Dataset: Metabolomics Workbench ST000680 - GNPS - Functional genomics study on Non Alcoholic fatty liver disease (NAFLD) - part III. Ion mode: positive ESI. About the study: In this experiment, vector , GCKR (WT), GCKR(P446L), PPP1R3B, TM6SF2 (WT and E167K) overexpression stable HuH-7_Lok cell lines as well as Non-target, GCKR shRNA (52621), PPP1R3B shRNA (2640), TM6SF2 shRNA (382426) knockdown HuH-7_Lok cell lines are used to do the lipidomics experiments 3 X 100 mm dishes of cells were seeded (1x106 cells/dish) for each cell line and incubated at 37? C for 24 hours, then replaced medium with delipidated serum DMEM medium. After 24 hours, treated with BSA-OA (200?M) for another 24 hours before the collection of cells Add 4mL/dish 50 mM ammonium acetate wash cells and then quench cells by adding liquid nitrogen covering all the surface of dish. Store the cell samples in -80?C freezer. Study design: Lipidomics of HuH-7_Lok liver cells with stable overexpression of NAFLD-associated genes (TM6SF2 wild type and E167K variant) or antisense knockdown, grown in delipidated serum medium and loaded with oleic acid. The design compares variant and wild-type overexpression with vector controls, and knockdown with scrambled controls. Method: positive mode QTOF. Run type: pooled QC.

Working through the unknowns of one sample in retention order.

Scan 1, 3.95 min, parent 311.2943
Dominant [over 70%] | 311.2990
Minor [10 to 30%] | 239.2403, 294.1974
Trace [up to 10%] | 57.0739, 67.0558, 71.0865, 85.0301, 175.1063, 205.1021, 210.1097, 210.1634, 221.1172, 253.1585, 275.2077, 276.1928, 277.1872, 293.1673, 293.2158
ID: No confident formula. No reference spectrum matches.

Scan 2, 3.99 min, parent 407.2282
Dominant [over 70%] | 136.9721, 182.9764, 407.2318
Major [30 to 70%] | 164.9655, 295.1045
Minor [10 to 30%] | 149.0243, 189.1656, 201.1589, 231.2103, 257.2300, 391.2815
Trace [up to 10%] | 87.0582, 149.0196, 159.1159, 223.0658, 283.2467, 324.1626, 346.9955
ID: Tentative composition C20H39O4S2+. A better scan would help confirm this.

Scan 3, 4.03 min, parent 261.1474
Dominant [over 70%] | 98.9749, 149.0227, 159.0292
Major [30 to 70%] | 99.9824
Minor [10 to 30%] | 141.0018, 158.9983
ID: Tentative composition C16H21O3+. A better scan would help confirm this.

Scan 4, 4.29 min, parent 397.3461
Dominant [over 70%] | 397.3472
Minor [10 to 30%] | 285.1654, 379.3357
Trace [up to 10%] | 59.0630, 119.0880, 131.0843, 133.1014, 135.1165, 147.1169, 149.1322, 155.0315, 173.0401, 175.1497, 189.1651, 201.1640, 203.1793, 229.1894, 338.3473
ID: The ion is C28H45O+. A better scan would help confirm this.

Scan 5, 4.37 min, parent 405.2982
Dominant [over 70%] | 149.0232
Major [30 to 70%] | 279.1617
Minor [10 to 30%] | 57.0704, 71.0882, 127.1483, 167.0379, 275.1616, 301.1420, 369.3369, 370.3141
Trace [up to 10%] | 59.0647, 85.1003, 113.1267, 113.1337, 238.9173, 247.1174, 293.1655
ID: Low-mass fragments fit 127.1483 C9H19+, 85.1003 C6H13+, 57.0704 C4H9+. No confident formula. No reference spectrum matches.

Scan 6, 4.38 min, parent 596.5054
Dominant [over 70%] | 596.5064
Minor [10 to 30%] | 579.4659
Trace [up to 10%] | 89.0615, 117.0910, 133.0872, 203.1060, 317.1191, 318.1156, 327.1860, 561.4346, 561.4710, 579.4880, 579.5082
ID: Tentative composition C32H70NO8+. A better scan would help confirm this.

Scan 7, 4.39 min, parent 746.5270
Dominant [over 70%] | 746.5289 [C40H77NO9P+ precursor]
Minor [10 to 30%] | 184.0728 [C5H15NO4P+], 728.5227 [C40H75NO8P+]
Trace [up to 10%] | 219.1730 [C15H23O+], 607.3544, 729.3969, 729.4941
ID: Probably PC 32:2;O, C40H76NO9P, as [M+H]+.

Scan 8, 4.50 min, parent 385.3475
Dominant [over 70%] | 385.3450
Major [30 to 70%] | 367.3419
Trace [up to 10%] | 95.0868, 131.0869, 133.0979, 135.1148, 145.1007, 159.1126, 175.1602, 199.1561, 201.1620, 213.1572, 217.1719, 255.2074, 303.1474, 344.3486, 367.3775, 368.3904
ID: Tentative composition C27H45O+.

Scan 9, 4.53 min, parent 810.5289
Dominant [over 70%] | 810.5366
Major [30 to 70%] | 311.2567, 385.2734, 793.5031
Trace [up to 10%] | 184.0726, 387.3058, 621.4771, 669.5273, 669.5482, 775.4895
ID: Precursor loses NH3 to 793.5031. No confident formula. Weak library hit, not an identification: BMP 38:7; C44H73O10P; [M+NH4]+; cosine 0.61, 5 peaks.

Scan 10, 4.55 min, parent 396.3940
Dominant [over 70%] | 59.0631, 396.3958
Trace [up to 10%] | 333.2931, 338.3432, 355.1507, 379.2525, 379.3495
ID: Tentative composition C24H50N3O+. This ion alone may not settle the call.

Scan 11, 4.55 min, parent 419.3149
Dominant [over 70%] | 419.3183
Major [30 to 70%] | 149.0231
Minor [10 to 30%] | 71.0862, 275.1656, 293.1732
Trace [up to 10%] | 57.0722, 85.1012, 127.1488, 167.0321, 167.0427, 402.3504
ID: Ranked ion formulas (unconfirmed): C26H43O4+, score 0.80. The first would be C26H42O4 as [M+H]+. Assuming C26H43O4+: fragments: 293.1732 C17H25O4+, 149.0231 C8H5O3+, 127.1488 C9H19+, 85.1012 C6H13+, 71.0862 C5H11+. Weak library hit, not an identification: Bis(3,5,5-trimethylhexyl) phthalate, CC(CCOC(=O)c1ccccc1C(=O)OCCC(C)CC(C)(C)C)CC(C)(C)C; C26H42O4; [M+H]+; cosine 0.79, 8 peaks.

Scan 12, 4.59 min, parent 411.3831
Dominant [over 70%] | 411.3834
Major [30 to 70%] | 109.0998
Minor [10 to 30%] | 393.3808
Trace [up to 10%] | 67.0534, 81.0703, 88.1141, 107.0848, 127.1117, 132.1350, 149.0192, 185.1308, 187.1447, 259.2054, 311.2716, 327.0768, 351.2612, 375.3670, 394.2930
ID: Tentative composition C26H51O3+. A better scan would help confirm this.

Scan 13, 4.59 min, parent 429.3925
Dominant [over 70%] | 411.3810 [C26H51O3+]
Major [30 to 70%] | 109.1008 [C8H13+], 393.3679
Trace [up to 10%] | 59.0614, 67.0560, 81.0727, 97.1007, 107.0819, 127.1117 [C8H15O+], 166.9816, 180.0026, 180.9928, 267.2631, 275.2740, 295.1942, 383.3260, 427.8807
ID: Tentative composition C26H53O4+. This ion alone may not settle the call.

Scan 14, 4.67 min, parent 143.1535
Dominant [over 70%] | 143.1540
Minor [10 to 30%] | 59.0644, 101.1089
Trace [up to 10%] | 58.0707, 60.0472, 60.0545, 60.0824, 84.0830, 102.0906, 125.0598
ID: Tentative composition C8H19N2+. The call may need more than this one scan.

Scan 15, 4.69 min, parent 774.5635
Dominant [over 70%] | 774.5626 [C42H81NO9P+ precursor]
Minor [10 to 30%] | 184.0725 [C5H15NO4P+], 756.5537 [C42H79NO8P+]
Trace [up to 10%] | 219.1731, 615.4880, 757.5034
ID: Tentatively the lipid PS O-36:2 (C42H80NO9P, [M+H]+).
